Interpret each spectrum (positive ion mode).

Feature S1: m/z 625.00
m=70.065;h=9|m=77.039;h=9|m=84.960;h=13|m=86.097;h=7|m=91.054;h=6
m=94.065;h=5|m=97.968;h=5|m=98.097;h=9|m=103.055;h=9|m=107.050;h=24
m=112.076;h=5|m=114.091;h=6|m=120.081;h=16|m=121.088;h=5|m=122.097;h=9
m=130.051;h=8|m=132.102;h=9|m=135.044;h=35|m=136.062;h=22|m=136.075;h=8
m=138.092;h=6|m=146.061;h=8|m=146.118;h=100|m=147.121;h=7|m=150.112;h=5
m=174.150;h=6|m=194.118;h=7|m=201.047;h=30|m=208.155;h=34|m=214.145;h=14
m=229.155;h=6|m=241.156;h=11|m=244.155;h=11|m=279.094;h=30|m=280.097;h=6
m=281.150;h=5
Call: Likely inorganic or metal-containing ion. A better scan would help confirm this. Estimated probability 0.78. It comes off at 1.0 min.

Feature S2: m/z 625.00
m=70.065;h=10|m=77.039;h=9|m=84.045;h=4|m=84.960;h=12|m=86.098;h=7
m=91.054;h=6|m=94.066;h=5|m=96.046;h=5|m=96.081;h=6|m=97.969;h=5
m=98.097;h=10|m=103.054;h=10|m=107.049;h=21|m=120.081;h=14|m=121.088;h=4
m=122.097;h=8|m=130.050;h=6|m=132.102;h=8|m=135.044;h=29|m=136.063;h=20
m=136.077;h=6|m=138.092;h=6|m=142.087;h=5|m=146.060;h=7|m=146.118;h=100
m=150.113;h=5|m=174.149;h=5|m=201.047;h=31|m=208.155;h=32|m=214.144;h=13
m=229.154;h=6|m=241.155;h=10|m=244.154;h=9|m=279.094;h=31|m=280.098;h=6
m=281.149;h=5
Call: Likely inorganic or metal-containing ion. A better scan would help confirm this. Estimated probability 0.78. It comes off at 1.0 min.

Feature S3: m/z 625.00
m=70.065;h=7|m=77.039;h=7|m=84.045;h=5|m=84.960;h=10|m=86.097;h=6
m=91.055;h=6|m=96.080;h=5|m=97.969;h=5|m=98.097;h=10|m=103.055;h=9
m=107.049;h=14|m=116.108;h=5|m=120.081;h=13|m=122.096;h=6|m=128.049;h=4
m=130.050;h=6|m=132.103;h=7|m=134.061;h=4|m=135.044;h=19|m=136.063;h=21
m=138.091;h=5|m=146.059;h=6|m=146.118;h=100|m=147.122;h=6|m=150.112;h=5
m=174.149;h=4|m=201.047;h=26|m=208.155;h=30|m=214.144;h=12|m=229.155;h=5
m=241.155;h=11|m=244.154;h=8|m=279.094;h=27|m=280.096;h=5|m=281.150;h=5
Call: Likely inorganic or metal-containing ion. A better scan would help confirm this. Estimated probability 0.78. It comes off at 1.0 min.

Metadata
Source given for the study: cover crops
Preparation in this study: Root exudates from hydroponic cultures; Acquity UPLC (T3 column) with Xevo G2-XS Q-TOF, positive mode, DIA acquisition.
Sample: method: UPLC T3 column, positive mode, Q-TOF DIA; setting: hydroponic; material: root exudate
Study: CoverCrop RootExudates LCMS/MS DIA
Tags: cover crops, root exudates
Accession: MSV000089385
